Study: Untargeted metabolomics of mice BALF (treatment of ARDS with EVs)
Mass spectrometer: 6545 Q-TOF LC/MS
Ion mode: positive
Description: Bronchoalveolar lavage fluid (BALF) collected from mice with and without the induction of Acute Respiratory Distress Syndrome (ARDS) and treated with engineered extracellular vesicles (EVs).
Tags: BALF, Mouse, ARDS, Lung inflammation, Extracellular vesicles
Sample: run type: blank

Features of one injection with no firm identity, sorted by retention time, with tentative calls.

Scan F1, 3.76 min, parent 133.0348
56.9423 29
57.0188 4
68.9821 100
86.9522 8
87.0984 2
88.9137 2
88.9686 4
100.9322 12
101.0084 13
Probably not a sample metabolite as such: magnesium adduct ion, MgC3H9O4+.

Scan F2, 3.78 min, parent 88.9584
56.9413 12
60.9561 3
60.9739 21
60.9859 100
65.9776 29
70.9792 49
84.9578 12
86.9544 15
Reads as inorganic or metal-containing ion.

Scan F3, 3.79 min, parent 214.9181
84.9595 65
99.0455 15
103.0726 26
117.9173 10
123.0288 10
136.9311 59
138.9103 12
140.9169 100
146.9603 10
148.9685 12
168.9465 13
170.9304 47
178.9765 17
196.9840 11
Reads as inorganic or metal-containing ion.

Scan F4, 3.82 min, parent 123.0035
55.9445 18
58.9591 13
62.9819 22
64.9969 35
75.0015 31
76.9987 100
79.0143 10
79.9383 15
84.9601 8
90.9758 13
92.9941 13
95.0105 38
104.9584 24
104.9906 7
Reads as inorganic or metal-containing ion. A better scan would help confirm this.

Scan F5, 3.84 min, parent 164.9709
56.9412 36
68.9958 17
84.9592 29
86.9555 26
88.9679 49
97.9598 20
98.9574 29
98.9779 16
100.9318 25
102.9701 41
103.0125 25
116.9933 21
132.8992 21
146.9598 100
Tentative composition C3H2ClN2O4+. Some main peaks are unassigned, so the spectrum may be mixed.

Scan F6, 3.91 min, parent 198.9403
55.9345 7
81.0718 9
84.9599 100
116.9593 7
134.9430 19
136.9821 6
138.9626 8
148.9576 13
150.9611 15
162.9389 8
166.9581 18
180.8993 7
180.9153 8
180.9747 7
Reads as inorganic or metal-containing ion.

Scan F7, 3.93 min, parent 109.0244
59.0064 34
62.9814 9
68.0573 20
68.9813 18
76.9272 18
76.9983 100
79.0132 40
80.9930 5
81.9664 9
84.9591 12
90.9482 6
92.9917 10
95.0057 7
Neutral losses: CH2O to 79.0132, CH4O to 76.9983. No confident formula. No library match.

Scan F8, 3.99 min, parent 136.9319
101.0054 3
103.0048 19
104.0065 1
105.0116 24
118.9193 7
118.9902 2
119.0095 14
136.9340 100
Reads as inorganic or metal-containing ion. A better scan would help confirm this.
